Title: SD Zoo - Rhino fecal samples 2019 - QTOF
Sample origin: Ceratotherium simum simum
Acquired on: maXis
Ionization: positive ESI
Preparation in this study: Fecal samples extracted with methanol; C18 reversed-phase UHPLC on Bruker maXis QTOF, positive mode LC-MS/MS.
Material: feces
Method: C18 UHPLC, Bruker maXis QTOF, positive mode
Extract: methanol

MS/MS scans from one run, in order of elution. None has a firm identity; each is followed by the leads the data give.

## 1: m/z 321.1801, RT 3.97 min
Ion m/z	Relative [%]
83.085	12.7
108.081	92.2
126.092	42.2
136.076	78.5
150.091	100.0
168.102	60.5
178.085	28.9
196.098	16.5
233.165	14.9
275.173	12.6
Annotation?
C17H25N2O4+; most likely C17H24N2O4 as [M+H]+. No structure assigned.
Assigned peaks: 83.085 = C6H11+ | 108.081 = C7H10N+ | 126.092 = C7H12NO+ (C10H13NO3 lost) | 136.076 = C8H10NO+ (C9H15NO3 lost) | 150.091 = C9H12NO+ (C8H13NO3 lost) | 168.102 = C9H14NO2+ (C8H11NO2 lost) | 196.098 = C10H14NO3+ (C7H11NO lost) | 233.165 = C14H21N2O+ (C3H4O3 lost)

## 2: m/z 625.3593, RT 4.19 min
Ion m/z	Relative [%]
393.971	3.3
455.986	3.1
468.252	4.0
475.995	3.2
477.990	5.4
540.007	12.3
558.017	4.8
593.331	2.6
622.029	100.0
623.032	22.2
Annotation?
Composition C34H49N4O7+; not identified further. This scan alone may not settle the call. Much of the strong signal is not assigned to this ion.

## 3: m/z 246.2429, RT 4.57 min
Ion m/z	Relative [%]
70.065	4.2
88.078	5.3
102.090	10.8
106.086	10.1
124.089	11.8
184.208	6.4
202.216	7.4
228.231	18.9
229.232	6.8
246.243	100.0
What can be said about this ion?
Composition C14H32NO2+; not identified further.

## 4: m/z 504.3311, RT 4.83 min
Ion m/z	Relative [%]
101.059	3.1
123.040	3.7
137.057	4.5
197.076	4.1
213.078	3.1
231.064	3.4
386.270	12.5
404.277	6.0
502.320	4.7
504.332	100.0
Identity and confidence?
Tentative composition C27H47NNaO6+. This scan alone may not settle the call.
Assigned peaks: 101.059 = C5H9O2+ | 504.332 = C27H47NNaO6+ precursor

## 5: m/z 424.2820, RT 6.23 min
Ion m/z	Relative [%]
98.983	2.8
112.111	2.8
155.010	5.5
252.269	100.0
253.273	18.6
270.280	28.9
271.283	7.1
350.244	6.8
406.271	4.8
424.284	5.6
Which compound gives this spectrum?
C20H43NO6P+; most likely C20H42NO6P as [M+H]+. No structure assigned. Class: Glycerophospholipids.
Assigned peaks: 155.010 = C3H8O5P+ | 252.269 = C17H34N+ (C3H9O6P lost) | 270.280 = C17H36NO+ (C3H7O5P lost) | 350.244 = C17H37NO4P+ (C3H6O2 lost) | 406.271 = C20H41NO5P+ (H2O lost) | 424.284 = C20H43NO6P+ precursor

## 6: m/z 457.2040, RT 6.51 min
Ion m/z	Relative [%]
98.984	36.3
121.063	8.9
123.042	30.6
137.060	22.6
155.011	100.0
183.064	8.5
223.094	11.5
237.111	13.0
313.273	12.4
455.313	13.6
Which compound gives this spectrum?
Tentative formulas, best first: C20H34NaO10+, score 0.14.

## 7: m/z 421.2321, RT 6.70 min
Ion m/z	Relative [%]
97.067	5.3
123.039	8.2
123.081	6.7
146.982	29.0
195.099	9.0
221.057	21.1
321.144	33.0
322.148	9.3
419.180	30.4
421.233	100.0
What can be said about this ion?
Composition C18H39NaO7P+; not identified further. This scan alone may not settle the call.

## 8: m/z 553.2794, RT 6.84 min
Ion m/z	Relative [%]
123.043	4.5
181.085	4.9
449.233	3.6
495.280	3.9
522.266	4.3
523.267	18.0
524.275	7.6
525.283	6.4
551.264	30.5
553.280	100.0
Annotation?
Tentative composition C30H42NaO8+. This scan alone may not settle the call.
Assigned peaks: 523.267 = C29H40NaO7+ (CH2O lost) | 525.283 = C29H42NaO7+ (CO lost) | 553.280 = C30H42NaO8+ precursor

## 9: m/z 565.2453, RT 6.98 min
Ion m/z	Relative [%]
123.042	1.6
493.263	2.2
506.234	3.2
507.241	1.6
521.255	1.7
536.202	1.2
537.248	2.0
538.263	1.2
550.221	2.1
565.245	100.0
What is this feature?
Tentative composition C33H33N4O5+. Class: Tetrapyrroles and derivatives. This scan alone may not settle the call.
Assigned peaks: 493.263 = C31H33N4O2+ (C2O3 lost) | 507.241 = C31H31N4O3+ (C2H2O2 lost) | 521.255 = C32H33N4O3+ (CO2 lost) | 537.248 = C32H33N4O4+ (CO lost) | 565.245 = C33H33N4O5+ precursor

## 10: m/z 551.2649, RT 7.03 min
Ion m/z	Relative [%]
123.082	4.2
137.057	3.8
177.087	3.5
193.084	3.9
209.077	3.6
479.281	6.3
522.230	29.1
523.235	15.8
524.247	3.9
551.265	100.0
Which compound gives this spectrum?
C33H35N4O4+; most likely C33H34N4O4 as [M+H]+. No structure assigned. Class: Tetrapyrroles and derivatives. This scan alone may not settle the call.
Candidates for C33H34N4O4 [M+H]+, with the chance of each: CCCC1=C(C)c2cc3nc(cc4[nH]c(cc5[nH]c6c(c1n2)C(=O)OC(=O)c6c5C)C(CC)C4C)C(C(C)=O)=C3C (0.12) | CCC1=C(C)C2=NC1=CC1=NC3=C(C(=O)OC(=O)C3=C1C)C1=NC(=CC3=NC(=C2)C(CC)=C3C)C(C)C1CCCO (in silico) (0.03) | other (0.85)
Assigned peaks: 123.082 = C8H11O+ | 177.087 = C6H13N2O4+ | 479.281 = C31H35N4O+ (C2O3 lost) | 523.235 = C31H31N4O4+ (C2H4 lost) | 551.265 = C33H35N4O4+ precursor

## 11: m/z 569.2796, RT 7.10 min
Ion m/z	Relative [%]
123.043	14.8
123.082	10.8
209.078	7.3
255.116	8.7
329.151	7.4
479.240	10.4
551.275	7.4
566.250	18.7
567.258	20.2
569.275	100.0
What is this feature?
Tentative composition C33H37N4O5+. This scan alone may not settle the call.
Assigned peaks: 329.151 = C18H21N2O4+ | 569.275 = C33H37N4O5+ precursor

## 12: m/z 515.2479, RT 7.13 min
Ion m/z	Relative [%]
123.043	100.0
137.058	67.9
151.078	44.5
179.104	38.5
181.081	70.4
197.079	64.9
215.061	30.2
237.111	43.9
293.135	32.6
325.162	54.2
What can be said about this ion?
Tentative composition C23H40NaO11+. This scan alone may not settle the call.
Assigned peaks: 179.104 = C9H16NaO2+ | 293.135 = C14H22NaO5+ | 325.162 = C15H26NaO6+ (C8H14O5 lost)

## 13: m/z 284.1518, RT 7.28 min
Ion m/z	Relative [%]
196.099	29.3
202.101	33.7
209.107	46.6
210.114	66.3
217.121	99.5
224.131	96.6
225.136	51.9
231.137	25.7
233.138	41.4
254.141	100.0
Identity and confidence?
Neutral losses: CH2O to 254.141, C2H4O2 to 224.131.

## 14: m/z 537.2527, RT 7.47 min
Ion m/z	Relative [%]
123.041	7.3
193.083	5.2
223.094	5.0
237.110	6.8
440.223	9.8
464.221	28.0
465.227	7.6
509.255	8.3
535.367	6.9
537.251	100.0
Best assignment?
Tentative composition C32H33N4O4+. This scan alone may not settle the call.
Candidates for C32H32N4O4 [M+H]+, with the chance of each: C=Cc1c(C)c2cc3nc(cc4[nH]c(cc5nc(cc1[nH]2)C(C)=C5CC)c(C)c4C(=O)O)C(CCC(=O)O)=C3C (0.07) | CCC1=C(C)C2=CC3=NC(=CC4=NC(=CC5=NC(=CC1=N2)C(C)=C5)C(C)=C4CCC(=O)O)C(CCC(=O)O)=C3C (0.04) | other (0.89)
Assigned peaks: 440.223 = C29H30NO3+ (C3H3N3O lost) | 464.221 = C31H30NO3+ (CH3N3O lost) | 465.227 = C29H29N4O2+ (C3H4O2 lost) | 509.255 = C31H33N4O3+ (CO lost) | 537.251 = C32H33N4O4+ precursor

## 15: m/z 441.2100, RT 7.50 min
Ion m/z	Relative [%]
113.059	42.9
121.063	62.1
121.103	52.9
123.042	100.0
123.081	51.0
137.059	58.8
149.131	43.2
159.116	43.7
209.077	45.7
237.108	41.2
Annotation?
C20H34NaO9+; most likely C20H34O9 as [M+Na]+. No structure assigned. This scan alone may not settle the call.
Assigned peaks: 113.059 = C6H9O2+ | 121.103 = C9H13+ | 123.081 = C8H11O+ | 159.116 = C12H15+

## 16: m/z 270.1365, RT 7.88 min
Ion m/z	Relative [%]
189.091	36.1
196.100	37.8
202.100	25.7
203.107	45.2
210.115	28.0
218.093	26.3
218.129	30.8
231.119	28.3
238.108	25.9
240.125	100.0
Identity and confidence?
Neutral losses: CH2O to 240.125, C2H4O2 to 210.115.

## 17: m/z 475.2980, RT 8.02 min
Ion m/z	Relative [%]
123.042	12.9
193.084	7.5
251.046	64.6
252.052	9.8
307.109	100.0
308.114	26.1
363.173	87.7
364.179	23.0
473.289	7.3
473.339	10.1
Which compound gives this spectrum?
C28H44O4P+; most likely C28H43O4P as [M+H]+. No structure assigned.
Candidates for C28H43O4P [M+H]+, with the chance of each: bis(2,4-ditert-butylphenyl) hydrogen phosphate, CC(C)(C)c1ccc(OP(=O)(O)Oc2ccc(C(C)(C)C)cc2C(C)(C)C)c(C(C)(C)C)c1 (0.44) | bis(2,6-ditert-butylphenyl) hydrogen phosphate, CC(C)(C)c1cccc(C(C)(C)C)c1OP(=O)(O)Oc1c(C(C)(C)C)cccc1C(C)(C)C (0.07) | bis(4-tert-butylphenyl) 2-ethylhexyl phosphate, CCCCC(CC)COP(=O)(Oc1ccc(C(C)(C)C)cc1)Oc1ccc(C(C)(C)C)cc1 (0.04) | CC(C)(C)CC(C)(C)c1ccc(OP(=O)(O)Oc2ccc(C(C)(C)CC(C)(C)C)cc2)cc1 (0.03) | other (0.42)
Assigned peaks: 251.046 = C12H12O4P+ | 307.109 = C16H20O4P+ (C12H24 lost) | 363.173 = C20H28O4P+ (C8H16 lost)

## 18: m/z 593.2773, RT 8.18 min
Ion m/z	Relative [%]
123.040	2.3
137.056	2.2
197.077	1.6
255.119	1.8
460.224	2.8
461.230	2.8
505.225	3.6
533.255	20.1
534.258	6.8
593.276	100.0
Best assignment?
Tentative composition C32H42NaO9+. This scan alone may not settle the call.
Assigned peaks: 461.230 = C27H34NaO5+ (C5H8O4 lost) | 505.225 = C30H33O7+ (C2H9NaO2 lost) | 593.276 = C32H42NaO9+ precursor

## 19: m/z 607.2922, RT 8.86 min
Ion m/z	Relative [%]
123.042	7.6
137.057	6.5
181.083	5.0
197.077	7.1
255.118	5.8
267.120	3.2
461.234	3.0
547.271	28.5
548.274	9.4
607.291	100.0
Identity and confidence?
Tentative composition C36H39N4O5+. This scan alone may not settle the call.
Assigned peaks: 461.234 = C30H29N4O+ (C6H10O4 lost) | 547.271 = C34H35N4O3+ (C2H4O2 lost) | 607.291 = C36H39N4O5+ precursor

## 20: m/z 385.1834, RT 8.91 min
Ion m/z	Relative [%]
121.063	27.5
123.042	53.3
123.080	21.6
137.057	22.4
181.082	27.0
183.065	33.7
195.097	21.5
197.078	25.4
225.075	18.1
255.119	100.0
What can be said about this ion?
Tentative composition C17H30NaO8+.
Assigned peaks: 123.080 = C8H11O+ | 225.075 = C9H14NaO5+ (C8H16O3 lost)

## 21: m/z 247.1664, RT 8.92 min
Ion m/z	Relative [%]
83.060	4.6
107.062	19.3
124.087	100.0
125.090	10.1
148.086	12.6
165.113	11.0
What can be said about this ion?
Tentative composition C12H19N6+.
Assigned peaks: 83.060 = C4H7N2+ (C8H12N4 lost) | 107.062 = C6H7N2+ (C6H12N4 lost) | 124.087 = C6H10N3+ (C6H9N3 lost) | 148.086 = C8H10N3+ (C4H9N3 lost) | 165.113 = C8H13N4+ (C4H6N2 lost)

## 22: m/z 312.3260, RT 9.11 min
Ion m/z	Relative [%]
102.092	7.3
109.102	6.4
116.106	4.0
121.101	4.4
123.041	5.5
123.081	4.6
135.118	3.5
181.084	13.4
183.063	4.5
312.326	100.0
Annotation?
Composition C20H42NO+; not identified further. This scan alone may not settle the call.

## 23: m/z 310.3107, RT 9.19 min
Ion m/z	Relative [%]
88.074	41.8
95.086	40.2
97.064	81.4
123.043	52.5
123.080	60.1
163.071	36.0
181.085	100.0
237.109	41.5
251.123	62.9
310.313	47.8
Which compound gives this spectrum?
Tentative composition C20H40NO+. This scan alone may not settle the call. Much of the strong signal is not assigned to this ion.

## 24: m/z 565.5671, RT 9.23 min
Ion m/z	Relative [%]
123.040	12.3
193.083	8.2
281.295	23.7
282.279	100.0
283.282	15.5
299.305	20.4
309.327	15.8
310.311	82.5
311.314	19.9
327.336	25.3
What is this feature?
Likely N-[2-(hexadecanoylamino)ethyl]octadecanamide, CCCCCCCCCCCCCCCCCC(=O)NCCNC(=O)CCCCCCCCCCCCCCC or a close isomer (C36H72N2O2, [M+H]+).
Candidates for C36H72N2O2 [M+H]+, with the chance of each: N-[2-(hexadecanoylamino)ethyl]octadecanamide, CCCCCCCCCCCCCCCCCC(=O)NCCNC(=O)CCCCCCCCCCCCCCC (0.71) | other (0.29)
Assigned peaks: 281.295 = C18H37N2+ | 282.279 = C18H36NO+ | 299.305 = C18H39N2O+ | 309.327 = C20H41N2+ | 310.311 = C20H40NO+ | 327.336 = C20H43N2O+

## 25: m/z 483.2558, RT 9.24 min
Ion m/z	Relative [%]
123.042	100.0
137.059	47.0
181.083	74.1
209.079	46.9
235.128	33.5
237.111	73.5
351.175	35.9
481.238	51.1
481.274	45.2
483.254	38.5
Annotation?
Tentative composition C23H40NaO9+. This scan alone may not settle the call.

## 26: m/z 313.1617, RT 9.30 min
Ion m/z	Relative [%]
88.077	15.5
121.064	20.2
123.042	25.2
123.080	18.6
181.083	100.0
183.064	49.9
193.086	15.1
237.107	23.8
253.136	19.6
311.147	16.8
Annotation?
C14H26NaO6+; most likely C14H26O6 as [M+Na]+. No structure assigned.
Assigned peaks: 123.080 = C8H11O+ (C6H15NaO5 lost)

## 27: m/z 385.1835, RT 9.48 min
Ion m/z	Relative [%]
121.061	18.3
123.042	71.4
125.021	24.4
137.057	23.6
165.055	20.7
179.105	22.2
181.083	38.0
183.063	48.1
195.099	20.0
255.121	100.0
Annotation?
Tentative composition C17H30NaO8+.
Assigned peaks: 125.021 = C4H6NaO3+ | 179.105 = C9H16NaO2+

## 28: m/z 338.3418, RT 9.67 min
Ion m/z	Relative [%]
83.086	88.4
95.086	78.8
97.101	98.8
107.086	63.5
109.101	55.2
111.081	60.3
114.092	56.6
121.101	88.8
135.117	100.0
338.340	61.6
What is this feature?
C22H44NO+; most likely C22H43NO as [M+H]+. No structure assigned. Class: Fatty Acyls.
Assigned peaks: 83.086 = C6H11+ | 95.086 = C7H11+ | 97.101 = C7H13+ | 107.086 = C8H11+ | 109.101 = C8H13+ | 111.081 = C7H11O+ | 114.092 = C6H12NO+ | 121.101 = C9H13+ | 135.117 = C10H15+ | 338.340 = C22H44NO+ precursor

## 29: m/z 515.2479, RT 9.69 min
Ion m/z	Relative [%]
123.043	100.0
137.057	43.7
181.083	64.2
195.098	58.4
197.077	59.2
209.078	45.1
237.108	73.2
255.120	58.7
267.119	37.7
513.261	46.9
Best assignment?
Tentative composition C23H40NaO11+. This scan alone may not settle the call.

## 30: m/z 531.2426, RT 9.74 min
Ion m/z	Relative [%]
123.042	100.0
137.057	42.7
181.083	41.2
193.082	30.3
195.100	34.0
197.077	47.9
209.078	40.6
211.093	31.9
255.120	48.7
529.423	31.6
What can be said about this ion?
Unknown.

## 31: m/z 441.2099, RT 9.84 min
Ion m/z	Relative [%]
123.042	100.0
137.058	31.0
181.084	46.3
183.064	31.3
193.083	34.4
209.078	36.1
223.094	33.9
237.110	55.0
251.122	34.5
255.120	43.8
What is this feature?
C20H34NaO9+; most likely C20H34O9 as [M+Na]+. No structure assigned. This scan alone may not settle the call.
Assigned peaks: 223.094 = C10H16NaO4+

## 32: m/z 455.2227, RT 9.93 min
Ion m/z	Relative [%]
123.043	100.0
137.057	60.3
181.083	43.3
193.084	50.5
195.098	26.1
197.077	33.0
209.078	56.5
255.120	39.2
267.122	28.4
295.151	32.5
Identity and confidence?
C21H36NaO9+; most likely C21H36O9 as [M+Na]+. No structure assigned.

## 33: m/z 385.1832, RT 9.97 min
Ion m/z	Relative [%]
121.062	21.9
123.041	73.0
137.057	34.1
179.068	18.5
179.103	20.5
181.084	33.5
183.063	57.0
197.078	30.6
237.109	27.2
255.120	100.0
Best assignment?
Tentative composition C17H30NaO8+.
Assigned peaks: 179.103 = C9H16NaO2+

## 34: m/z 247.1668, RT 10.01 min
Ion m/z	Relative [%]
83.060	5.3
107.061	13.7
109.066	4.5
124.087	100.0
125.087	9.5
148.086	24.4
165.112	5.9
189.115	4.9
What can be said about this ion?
Tentative composition C12H19N6+.
Assigned peaks: 83.060 = C4H7N2+ (C8H12N4 lost) | 107.061 = C6H7N2+ (C6H12N4 lost) | 124.087 = C6H10N3+ (C6H9N3 lost) | 148.086 = C8H10N3+ (C4H9N3 lost) | 189.115 = C10H13N4+ (C2H6N2 lost)
